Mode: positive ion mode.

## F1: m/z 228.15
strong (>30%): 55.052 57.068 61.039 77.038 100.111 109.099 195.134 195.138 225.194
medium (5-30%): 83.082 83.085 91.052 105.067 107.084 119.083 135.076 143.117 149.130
No formula scored well. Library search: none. It comes off at 10.3 min.

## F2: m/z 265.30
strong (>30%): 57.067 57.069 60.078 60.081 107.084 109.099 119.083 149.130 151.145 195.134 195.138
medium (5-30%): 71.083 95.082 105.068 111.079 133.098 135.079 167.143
Fragments with one fitting formula: 60.081 C3H10N+. No formula scored well. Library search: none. It comes off at 10.3 min.

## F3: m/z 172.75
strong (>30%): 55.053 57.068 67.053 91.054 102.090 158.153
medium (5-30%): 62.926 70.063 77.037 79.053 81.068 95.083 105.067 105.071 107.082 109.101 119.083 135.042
No formula scored well. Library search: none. It comes off at 10.4 min.

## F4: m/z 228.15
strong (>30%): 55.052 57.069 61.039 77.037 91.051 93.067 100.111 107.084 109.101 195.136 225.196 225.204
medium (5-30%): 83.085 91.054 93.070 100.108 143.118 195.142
Fragments with one fitting formula: 109.101 C8H13+, 93.070 C7H9+. No formula scored well. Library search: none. It comes off at 10.4 min.

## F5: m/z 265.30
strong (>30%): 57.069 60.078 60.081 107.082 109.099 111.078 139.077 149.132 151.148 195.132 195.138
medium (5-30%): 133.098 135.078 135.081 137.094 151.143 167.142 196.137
Fragments with one fitting formula: 60.081 C3H10N+. No formula scored well. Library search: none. It comes off at 10.4 min.

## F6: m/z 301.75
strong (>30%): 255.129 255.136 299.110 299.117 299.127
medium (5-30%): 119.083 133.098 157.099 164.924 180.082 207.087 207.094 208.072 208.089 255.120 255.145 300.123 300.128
No formula scored well. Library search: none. It comes off at 10.4 min.

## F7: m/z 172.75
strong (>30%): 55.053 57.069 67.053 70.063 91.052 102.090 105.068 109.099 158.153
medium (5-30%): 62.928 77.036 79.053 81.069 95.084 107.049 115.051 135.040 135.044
No formula scored well. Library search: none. It comes off at 10.4 min.

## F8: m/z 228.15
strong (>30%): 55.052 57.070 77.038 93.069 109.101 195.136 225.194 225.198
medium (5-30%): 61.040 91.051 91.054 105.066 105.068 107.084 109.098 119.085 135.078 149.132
Fragments with one fitting formula: 149.132 C11H17+, 109.101 C8H13+, 57.070 C4H9+. No formula scored well. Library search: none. It comes off at 10.4 min.

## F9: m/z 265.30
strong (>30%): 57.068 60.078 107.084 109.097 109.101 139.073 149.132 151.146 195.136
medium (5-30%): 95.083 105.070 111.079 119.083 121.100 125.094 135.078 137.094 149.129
No formula scored well. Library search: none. It comes off at 10.4 min.

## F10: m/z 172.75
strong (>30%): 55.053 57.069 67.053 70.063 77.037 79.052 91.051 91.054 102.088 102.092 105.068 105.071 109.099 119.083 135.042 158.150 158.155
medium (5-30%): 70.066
No formula scored well. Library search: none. It comes off at 10.4 min.

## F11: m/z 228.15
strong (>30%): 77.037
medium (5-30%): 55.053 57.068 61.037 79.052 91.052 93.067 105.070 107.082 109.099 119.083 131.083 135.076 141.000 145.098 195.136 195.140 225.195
Fragments with one fitting formula: 105.070 C8H9+. No formula scored well. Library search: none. It comes off at 10.4 min.

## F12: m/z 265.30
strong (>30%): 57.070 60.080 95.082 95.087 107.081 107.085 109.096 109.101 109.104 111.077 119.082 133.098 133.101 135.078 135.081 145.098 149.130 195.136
Fragments with one fitting formula: 60.080 C3H10N+, 57.070 C4H9+. No formula scored well. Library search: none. It comes off at 10.4 min.

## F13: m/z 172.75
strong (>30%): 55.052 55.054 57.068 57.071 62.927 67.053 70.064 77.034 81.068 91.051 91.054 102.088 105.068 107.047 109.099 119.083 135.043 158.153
No formula scored well. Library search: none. It comes off at 10.4 min.

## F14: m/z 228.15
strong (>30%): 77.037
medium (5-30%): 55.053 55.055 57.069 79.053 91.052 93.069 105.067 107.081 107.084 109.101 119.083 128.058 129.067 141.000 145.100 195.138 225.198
No formula scored well. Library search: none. It comes off at 10.4 min.

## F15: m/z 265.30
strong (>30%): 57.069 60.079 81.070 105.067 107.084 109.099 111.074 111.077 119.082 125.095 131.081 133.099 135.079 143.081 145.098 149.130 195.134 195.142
No formula scored well. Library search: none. It comes off at 10.4 min.

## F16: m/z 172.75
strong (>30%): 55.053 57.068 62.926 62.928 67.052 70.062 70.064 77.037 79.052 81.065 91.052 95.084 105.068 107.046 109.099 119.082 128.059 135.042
No formula scored well. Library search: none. It comes off at 10.4 min.

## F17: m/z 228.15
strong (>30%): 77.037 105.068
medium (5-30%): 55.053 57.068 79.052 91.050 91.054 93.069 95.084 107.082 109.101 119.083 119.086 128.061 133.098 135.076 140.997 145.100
Fragments with one fitting formula: 109.101 C8H13+. No formula scored well. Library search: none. It comes off at 10.4 min.

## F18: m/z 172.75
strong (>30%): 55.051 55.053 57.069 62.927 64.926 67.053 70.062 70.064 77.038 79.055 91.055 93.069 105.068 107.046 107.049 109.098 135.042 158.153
No formula scored well. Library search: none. It comes off at 10.4 min.

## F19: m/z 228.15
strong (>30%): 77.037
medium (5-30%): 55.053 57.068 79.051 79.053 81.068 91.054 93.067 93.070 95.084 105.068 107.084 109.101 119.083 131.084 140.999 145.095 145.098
Fragments with one fitting formula: 109.101 C8H13+, 93.070 C7H9+. No formula scored well. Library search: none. It comes off at 10.4 min.

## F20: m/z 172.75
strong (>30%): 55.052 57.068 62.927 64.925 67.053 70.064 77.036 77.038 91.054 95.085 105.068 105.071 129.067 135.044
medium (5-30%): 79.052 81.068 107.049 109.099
No formula scored well. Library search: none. It comes off at 10.4 min.

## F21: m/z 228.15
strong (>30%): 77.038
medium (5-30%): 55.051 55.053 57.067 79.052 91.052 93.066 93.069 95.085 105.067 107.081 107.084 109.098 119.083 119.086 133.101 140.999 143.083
Fragments with one fitting formula: 133.101 C10H13+, 95.085 C7H11+. No formula scored well. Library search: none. It comes off at 10.4 min.

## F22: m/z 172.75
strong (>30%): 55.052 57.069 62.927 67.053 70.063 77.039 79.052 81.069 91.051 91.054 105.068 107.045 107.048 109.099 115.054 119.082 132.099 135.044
No formula scored well. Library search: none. It comes off at 10.4 min.

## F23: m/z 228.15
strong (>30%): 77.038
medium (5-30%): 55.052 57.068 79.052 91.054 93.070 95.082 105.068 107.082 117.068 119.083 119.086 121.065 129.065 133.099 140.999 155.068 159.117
Fragments with one fitting formula: 159.117 C12H15+, 93.070 C7H9+. No formula scored well. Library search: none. It comes off at 10.4 min.

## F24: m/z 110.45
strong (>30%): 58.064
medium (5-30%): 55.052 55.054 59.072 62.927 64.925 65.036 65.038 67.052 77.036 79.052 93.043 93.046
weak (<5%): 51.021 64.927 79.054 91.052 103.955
No formula scored well. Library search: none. It comes off at 10.4 min.

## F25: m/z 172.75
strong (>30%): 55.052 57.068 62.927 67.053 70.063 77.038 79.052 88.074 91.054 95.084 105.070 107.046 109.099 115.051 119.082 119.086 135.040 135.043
No formula scored well. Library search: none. It comes off at 10.4 min.

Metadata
Species named by the depositors: Water
Material: drinking water passive sampler extract
Method: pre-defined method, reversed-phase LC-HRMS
